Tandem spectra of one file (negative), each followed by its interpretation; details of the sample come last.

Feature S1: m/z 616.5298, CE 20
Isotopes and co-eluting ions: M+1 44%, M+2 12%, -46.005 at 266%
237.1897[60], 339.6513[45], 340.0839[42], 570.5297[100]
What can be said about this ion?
Composition C39H70NO4-; not identified further. Another ion of the same compound would help confirm this. Much of the strong signal is not assigned to this ion. Elutes at 5.4 min.

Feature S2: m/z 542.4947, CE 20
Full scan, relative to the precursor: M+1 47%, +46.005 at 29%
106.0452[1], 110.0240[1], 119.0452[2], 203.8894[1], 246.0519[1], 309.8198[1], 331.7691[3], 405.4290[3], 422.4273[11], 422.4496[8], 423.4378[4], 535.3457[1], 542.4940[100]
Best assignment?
Best ion formula, uncertain: C36H64NO2-. A better scan would help confirm this. Elutes at 5.0 min.

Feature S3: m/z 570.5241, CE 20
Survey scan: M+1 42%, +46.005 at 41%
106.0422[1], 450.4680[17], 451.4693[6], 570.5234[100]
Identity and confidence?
[M-H]- of C38H69NO2; a weak lead is N-[2-(4-hydroxyphenyl)ethyl]triacontanamide, CCCCCCCCCCCCCCCCCCCCCCCCCCCCCC(=O)NCCc1ccc(O)cc1 or something close to it. Class: Phenols. Estimated probability 0.55. Elutes at 5.5 min.
Assigned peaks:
- 450.4680 C30H60NO- loss of C8H8O
- 570.5234 C38H68NO2- precursor
Chance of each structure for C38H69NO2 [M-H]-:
- N-[2-(4-hydroxyphenyl)ethyl]triacontanamide, CCCCCCCCCCCCCCCCCCCCCCCCCCCCCC(=O)NCCc1ccc(O)cc1 0.55
- something else 0.45

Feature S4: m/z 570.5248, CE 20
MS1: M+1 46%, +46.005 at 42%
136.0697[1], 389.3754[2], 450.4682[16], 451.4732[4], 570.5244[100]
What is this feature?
[M-H]- of C38H69NO2; a weak lead is N-[2-(4-hydroxyphenyl)ethyl]triacontanamide, CCCCCCCCCCCCCCCCCCCCCCCCCCCCCC(=O)NCCc1ccc(O)cc1 or something close to it. Estimated probability 0.52. Elutes at 5.4 min.
Assigned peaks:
- 389.3754 C27H49O- loss of C11H19NO
- 450.4682 C30H60NO- loss of C8H8O
- 570.5244 C38H68NO2- precursor
Chance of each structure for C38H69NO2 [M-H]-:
- N-[2-(4-hydroxyphenyl)ethyl]triacontanamide, CCCCCCCCCCCCCCCCCCCCCCCCCCCCCC(=O)NCCc1ccc(O)cc1 0.52
- CCCCCCCCCCCCCCCCCCCCCCCCCCCCCC(=O)NCCc1cccc(O)c1 (in silico) 0.06
- something else 0.42

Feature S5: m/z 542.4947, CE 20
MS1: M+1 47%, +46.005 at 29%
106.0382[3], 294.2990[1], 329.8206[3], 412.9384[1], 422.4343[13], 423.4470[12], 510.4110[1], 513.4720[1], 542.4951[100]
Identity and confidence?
[M-H]- of C36H65NO2; probably N-[2-(4-hydroxyphenyl)ethyl]octacosanamide, CCCCCCCCCCCCCCCCCCCCCCCCCCCC(=O)NCCc1ccc(O)cc1 or a near isomer. Estimated probability 0.72. Elutes at 5.0 min.
Assigned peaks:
- 422.4343 C28H56NO- loss of C8H8O
- 542.4951 C36H64NO2- precursor
Chance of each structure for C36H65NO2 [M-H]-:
- N-[2-(4-hydroxyphenyl)ethyl]octacosanamide, CCCCCCCCCCCCCCCCCCCCCCCCCCCC(=O)NCCc1ccc(O)cc1 0.50
- CCCCCCCCCCCCCCCCCCCCCCCCCCCC(=O)NCCc1cccc(O)c1 (in silico) 0.03
- something else 0.47

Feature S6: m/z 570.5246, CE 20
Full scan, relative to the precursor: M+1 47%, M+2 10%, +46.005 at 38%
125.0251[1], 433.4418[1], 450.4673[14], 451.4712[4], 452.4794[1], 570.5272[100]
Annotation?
[M-H]- of C38H69NO2; a weak lead is N-[2-(4-hydroxyphenyl)ethyl]triacontanamide, CCCCCCCCCCCCCCCCCCCCCCCCCCCCCC(=O)NCCc1ccc(O)cc1 or something close to it. Estimated probability 0.57. Elutes at 5.4 min.
Assigned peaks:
- 433.4418 C30H57O- loss of C8H11NO
- 450.4673 C30H60NO- loss of C8H8O
- 452.4794 C30H62NO- loss of C8H6O
- 570.5272 C38H68NO2- precursor
Chance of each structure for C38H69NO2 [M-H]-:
- N-[2-(4-hydroxyphenyl)ethyl]triacontanamide, CCCCCCCCCCCCCCCCCCCCCCCCCCCCCC(=O)NCCc1ccc(O)cc1 0.57
- something else 0.43

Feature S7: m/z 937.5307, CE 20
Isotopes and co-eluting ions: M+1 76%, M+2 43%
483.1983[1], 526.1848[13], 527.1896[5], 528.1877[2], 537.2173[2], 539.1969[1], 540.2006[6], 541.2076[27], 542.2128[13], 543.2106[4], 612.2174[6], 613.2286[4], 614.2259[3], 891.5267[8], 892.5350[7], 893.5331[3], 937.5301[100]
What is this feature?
Neutral losses: CO2 to 893.5331, CH2O2 to 891.5267. Elutes at 5.3 min.

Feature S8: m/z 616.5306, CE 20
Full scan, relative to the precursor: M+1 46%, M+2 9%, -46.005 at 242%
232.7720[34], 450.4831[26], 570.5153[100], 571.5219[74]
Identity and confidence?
Composition C39H70NO4-; not identified further. Another ion of the same compound would help confirm this. Much of the strong signal is not assigned to this ion. Elutes at 5.5 min.

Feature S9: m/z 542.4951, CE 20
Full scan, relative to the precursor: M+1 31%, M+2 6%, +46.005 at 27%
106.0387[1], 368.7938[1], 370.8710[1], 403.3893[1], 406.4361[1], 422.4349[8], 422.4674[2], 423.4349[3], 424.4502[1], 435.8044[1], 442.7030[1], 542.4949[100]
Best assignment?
Composition C36H64NO2-; not identified further. A better scan would help confirm this. Elutes at 5.0 min.

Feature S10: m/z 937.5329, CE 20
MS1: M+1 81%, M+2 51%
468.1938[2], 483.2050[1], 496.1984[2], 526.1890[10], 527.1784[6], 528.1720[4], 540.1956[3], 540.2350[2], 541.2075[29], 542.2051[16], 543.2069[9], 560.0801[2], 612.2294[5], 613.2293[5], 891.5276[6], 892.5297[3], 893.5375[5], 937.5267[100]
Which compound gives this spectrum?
Neutral losses: CO2 to 893.5375, CH2O2 to 891.5276. Elutes at 5.3 min.

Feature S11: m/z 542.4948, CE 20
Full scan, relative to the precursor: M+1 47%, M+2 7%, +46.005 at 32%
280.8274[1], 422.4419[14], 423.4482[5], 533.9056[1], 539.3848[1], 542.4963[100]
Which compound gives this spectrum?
Composition C36H64NO2-; not identified further. A better scan would help confirm this. Elutes at 5.0 min.

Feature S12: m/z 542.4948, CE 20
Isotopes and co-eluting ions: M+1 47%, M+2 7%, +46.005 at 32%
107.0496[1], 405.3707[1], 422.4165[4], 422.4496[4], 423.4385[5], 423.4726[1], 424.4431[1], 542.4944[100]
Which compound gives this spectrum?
Best ion formula, uncertain: C36H64NO2-. A better scan would help confirm this. Elutes at 5.0 min.

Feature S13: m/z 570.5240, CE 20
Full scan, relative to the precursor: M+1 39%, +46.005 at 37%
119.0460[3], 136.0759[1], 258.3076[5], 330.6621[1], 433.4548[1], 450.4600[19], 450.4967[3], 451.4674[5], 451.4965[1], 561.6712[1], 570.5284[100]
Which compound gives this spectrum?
Composition C38H68NO2-; not identified further. A better scan would help confirm this. Elutes at 5.4 min.

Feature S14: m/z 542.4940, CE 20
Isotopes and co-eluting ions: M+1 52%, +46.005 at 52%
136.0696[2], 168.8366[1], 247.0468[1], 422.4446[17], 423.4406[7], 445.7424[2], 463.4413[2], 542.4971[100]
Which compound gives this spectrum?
[M-H]- of C36H65NO2; a weak lead is N-[2-(4-hydroxyphenyl)ethyl]octacosanamide, CCCCCCCCCCCCCCCCCCCCCCCCCCCC(=O)NCCc1ccc(O)cc1 or something close to it. A better scan would help confirm this. Estimated probability 0.67. Elutes at 5.0 min.
Chance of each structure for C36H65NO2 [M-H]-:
- N-[2-(4-hydroxyphenyl)ethyl]octacosanamide, CCCCCCCCCCCCCCCCCCCCCCCCCCCC(=O)NCCc1ccc(O)cc1 0.31
- something else 0.69

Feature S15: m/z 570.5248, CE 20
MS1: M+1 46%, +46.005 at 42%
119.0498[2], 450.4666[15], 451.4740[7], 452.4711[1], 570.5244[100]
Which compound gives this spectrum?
[M-H]- of C38H69NO2; a weak lead is N-[2-(4-hydroxyphenyl)ethyl]triacontanamide, CCCCCCCCCCCCCCCCCCCCCCCCCCCCCC(=O)NCCc1ccc(O)cc1 or something close to it. Estimated probability 0.56. Elutes at 5.5 min.
Assigned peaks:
- 119.0498 C8H7O-
- 450.4666 C30H60NO- loss of C8H8O
- 570.5244 C38H68NO2- precursor
Chance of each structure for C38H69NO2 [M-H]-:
- N-[2-(4-hydroxyphenyl)ethyl]triacontanamide, CCCCCCCCCCCCCCCCCCCCCCCCCCCCCC(=O)NCCc1ccc(O)cc1 0.56
- something else 0.44

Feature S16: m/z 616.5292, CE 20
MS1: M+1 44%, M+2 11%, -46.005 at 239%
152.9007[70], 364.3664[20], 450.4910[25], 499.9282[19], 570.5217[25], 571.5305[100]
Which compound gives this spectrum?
Best ion formula, uncertain: C39H70NO4-. A better scan would help confirm this. Elutes at 5.5 min.

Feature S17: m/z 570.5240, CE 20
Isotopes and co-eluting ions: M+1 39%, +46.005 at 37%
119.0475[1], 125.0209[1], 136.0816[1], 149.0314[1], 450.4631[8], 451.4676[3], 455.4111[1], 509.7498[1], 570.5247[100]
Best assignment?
[M-H]- of C38H69NO2; a weak lead is N-[2-(4-hydroxyphenyl)ethyl]triacontanamide, CCCCCCCCCCCCCCCCCCCCCCCCCCCCCC(=O)NCCc1ccc(O)cc1 or something close to it. Class: Phenols. Estimated probability 0.67. Elutes at 5.4 min.
Assigned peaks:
- 450.4631 C30H60NO- loss of C8H8O
- 570.5247 C38H68NO2- precursor
Chance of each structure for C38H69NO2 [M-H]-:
- N-[2-(4-hydroxyphenyl)ethyl]triacontanamide, CCCCCCCCCCCCCCCCCCCCCCCCCCCCCC(=O)NCCc1ccc(O)cc1 0.18
- something else 0.82

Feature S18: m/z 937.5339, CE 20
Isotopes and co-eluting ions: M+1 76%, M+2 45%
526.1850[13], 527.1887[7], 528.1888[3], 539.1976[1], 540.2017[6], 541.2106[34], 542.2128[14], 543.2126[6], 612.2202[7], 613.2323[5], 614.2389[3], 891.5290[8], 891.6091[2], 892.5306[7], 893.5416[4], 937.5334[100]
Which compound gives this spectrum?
Neutral losses: CO2 to 893.5416, CH2O2 to 891.5290. Elutes at 5.2 min.

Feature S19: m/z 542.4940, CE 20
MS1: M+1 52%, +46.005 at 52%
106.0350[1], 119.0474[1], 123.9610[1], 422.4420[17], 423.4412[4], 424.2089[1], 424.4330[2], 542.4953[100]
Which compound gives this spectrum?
Composition C36H64NO2-; not identified further. A better scan would help confirm this. Elutes at 5.0 min.

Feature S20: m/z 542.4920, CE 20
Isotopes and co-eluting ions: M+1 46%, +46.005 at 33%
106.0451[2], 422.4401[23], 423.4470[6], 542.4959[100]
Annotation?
Composition C36H64NO2-; not identified further. A better scan would help confirm this. Elutes at 5.0 min.

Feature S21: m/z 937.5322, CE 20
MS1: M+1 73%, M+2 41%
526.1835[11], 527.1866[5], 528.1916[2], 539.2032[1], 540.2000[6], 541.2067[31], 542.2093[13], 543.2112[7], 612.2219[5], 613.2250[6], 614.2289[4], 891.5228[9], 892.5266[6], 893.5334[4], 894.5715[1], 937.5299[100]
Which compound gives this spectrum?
Neutral losses: CO2 to 893.5334, CH2O2 to 891.5228. Elutes at 5.3 min.

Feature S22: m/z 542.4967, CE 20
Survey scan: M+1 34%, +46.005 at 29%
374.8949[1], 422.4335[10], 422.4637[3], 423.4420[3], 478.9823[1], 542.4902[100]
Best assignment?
[M-H]- of C36H65NO2; a weak lead is N-[2-(4-hydroxyphenyl)ethyl]octacosanamide, CCCCCCCCCCCCCCCCCCCCCCCCCCCC(=O)NCCc1ccc(O)cc1 or something close to it. Estimated probability 0.54. Elutes at 5.0 min.
Assigned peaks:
- 422.4335 C28H56NO- loss of C8H8O
- 542.4902 C36H64NO2- precursor
Chance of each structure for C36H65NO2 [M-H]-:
- N-[2-(4-hydroxyphenyl)ethyl]octacosanamide, CCCCCCCCCCCCCCCCCCCCCCCCCCCC(=O)NCCc1ccc(O)cc1 0.54
- something else 0.46

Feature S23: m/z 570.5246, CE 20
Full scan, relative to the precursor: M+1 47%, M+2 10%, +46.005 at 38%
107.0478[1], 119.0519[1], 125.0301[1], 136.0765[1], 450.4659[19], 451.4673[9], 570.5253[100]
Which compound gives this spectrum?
[M-H]- of C38H69NO2; a weak lead is N-[2-(4-hydroxyphenyl)ethyl]triacontanamide, CCCCCCCCCCCCCCCCCCCCCCCCCCCCCC(=O)NCCc1ccc(O)cc1 or something close to it. Estimated probability 0.68. Elutes at 5.4 min.
Assigned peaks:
- 136.0765 C8H10NO-
- 450.4659 C30H60NO- loss of C8H8O
- 570.5253 C38H68NO2- precursor
Chance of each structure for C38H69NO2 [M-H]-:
- N-[2-(4-hydroxyphenyl)ethyl]triacontanamide, CCCCCCCCCCCCCCCCCCCCCCCCCCCCCC(=O)NCCc1ccc(O)cc1 0.18
- something else 0.82

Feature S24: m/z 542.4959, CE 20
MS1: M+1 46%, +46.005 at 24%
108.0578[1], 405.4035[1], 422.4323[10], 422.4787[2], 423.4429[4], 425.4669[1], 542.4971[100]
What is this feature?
[M-H]- of C36H65NO2; probably N-[2-(4-hydroxyphenyl)ethyl]octacosanamide, CCCCCCCCCCCCCCCCCCCCCCCCCCCC(=O)NCCc1ccc(O)cc1 or a near isomer. Estimated probability 0.72. Elutes at 4.9 min.
Assigned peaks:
- 422.4323 C28H56NO- loss of C8H8O
- 542.4971 C36H64NO2- precursor
Chance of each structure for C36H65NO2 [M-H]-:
- N-[2-(4-hydroxyphenyl)ethyl]octacosanamide, CCCCCCCCCCCCCCCCCCCCCCCCCCCC(=O)NCCc1ccc(O)cc1 0.50
- CCCCCCCCCCCCCCCCCCCCCCCCCCCC(=O)NCCc1cccc(O)c1 (in silico) 0.04
- something else 0.46

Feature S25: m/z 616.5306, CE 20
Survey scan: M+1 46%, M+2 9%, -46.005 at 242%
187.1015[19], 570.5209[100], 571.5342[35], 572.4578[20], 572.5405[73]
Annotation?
Best ion formula, uncertain: C39H70NO4-. A better scan would help confirm this. Estimated probability 0.77. Elutes at 5.5 min.
Assigned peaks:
- 570.5209 C38H68NO2- loss of CH2O2
- 572.5405 C38H70NO2- loss of CO2

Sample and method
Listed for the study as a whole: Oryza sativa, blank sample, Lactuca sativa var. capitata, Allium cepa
MS platform: Waters Xevo G2 Q-Tof
Run details: growth med: soil (promix and vermiculite); organism: Allium ampeloprasum; tissue: leaf, stem
Data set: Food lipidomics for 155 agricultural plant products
